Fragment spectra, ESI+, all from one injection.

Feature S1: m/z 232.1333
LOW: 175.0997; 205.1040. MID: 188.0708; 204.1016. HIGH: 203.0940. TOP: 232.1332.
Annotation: Likely 7-Diethylamino-4-methylcoumarin, CCN(CC)c1ccc2c(C)cc(=O)oc2c1 (C14H17NO2, [M+H]+). Eluted at 5.3 min.
Fragment ions: m/z 232.1332 C14H18NO2+ (precursor) | m/z 204.1016 C12H14NO2+ (C2H4 lost) | m/z 203.0940 C12H13NO2+• | m/z 188.0708 C11H10NO2+ (C3H8 lost)
Structure candidates for C14H17NO2 [M+H]+, most likely first: 7-Diethylamino-4-methylcoumarin, CCN(CC)c1ccc2c(C)cc(=O)oc2c1: 0.86 | not listed: 0.14

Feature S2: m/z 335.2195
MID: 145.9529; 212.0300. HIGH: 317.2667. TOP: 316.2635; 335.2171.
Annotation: Ion formula probably C18H32NaO4+. Eluted at 5.1 min.

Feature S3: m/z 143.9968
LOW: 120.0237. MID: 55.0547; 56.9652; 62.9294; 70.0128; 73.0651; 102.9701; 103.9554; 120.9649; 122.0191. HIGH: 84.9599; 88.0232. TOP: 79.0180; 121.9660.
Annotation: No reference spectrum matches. No confident formula. By mass alone: 79.0180 C5H3O+. Eluted at 6.8 min.

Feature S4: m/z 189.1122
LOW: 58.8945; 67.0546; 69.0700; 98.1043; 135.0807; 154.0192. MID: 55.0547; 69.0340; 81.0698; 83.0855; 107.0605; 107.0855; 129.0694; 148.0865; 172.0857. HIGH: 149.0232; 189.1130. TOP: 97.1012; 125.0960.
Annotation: Tentatively Azelaic acid, O=C(O)CCCCCCCC(=O)O (C9H16O4, [M+H]+). Eluted at 6.3 min.
Fragment ions: m/z 189.1130 C9H17O4+ (precursor) | m/z 135.0807 C9H11O+ (3 H2O lost) | m/z 125.0960 C8H13O+ (CH2O2 + H2O lost) | m/z 107.0855 C8H11+ (CH6O4 lost) | m/z 97.1012 C7H13+ (C2H4O4 lost) | m/z 83.0855 C6H11+ (C3H6O4 lost) | m/z 81.0698 C6H9+ (C3H8O4 lost) | m/z 69.0700 C5H9+ (C4H8O4 lost) | m/z 69.0340 C4H5O+ (C5H12O3 lost) | m/z 67.0546 C5H7+ (C4H10O4 lost) | m/z 55.0547 C4H7+ (C5H10O4 lost)
Structure candidates for C9H16O4 [M+H]+, most likely first: Azelaic acid, O=C(O)CCCCCCCC(=O)O: 0.61 | not listed: 0.39

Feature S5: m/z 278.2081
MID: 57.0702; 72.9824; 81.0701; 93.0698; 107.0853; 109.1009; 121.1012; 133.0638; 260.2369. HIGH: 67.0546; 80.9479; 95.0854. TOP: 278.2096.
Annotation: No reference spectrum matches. No confident formula. By mass alone: 109.1009 C8H13+, 95.0854 C7H11+, 81.0701 C6H9+, 67.0546 C5H7+, 57.0702 C4H9+. Eluted at 5.5 min.

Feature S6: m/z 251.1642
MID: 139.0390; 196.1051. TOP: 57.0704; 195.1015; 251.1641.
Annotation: Likely 3,5-Di-Tert-Butyl-4-Hydroxybenzoic Acid, CC(C)(C)c1cc(C(=O)O)cc(C(C)(C)C)c1O (C15H22O3, [M+H]+). Eluted at 5.6 min.
Fragment ions: m/z 251.1641 C15H23O3+ (precursor) | m/z 195.1015 C11H15O3+ (piece *c1cc(C(=O)O)cc(C(C)(C)C)c1O) | m/z 139.0390 C7H7O3+ (C8H16 lost) | m/z 57.0704 C4H9+ (piece *C(C)(C)C)
Structure candidates for C15H22O3 [M+H]+, most likely first: 3,5-Di-Tert-Butyl-4-Hydroxybenzoic Acid, CC(C)(C)c1cc(C(=O)O)cc(C(C)(C)C)c1O: 0.71 | not listed: 0.29

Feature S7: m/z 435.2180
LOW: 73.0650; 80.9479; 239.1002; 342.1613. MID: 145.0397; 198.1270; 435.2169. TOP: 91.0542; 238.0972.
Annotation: Likely formula C28H26N4O ([M+H]+, ion C28H27N4O+). Eluted at 6.8 min.
Fragment ions: m/z 435.2169 C28H27N4O+ (precursor) | m/z 238.0972 C14H12N3O+ (C14H15N lost) | m/z 198.1270 C14H16N+ | m/z 145.0397 C8H5N2O+ | m/z 91.0542 C7H7+
Structure candidates for C28H26N4O [M+H]+, most likely first: O=C(NC(=Nc1ccccc1)Nc1ccccc1)N(Cc1ccccc1)Cc1ccccc1 (in silico): 0.21 | not listed: 0.79

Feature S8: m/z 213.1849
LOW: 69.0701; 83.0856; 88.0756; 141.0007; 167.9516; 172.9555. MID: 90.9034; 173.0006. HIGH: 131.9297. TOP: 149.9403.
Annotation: Likely inorganic or metal-containing ion. Eluted at 6.9 min.

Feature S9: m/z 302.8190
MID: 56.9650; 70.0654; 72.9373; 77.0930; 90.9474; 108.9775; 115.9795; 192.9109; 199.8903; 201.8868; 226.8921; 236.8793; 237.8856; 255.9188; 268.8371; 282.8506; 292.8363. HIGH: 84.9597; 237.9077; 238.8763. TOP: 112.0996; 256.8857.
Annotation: Likely inorganic or metal-containing ion. Eluted at 12.2 min.

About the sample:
Organism or sample type: Homo sapiens
MS platform: Q Exactive
Study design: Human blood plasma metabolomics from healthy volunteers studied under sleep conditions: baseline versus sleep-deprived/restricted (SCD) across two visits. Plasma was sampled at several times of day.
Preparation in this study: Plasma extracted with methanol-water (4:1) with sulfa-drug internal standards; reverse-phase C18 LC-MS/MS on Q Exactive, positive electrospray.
Extract: methanol-water (4:1)
Sampling clock time: 5:20
Method: C18 positive mode Q Exactive
Clinical group: sleep deprivation
Time: Visit1
Material: blood plasma
Study: ONR Primary - Human-Plasma
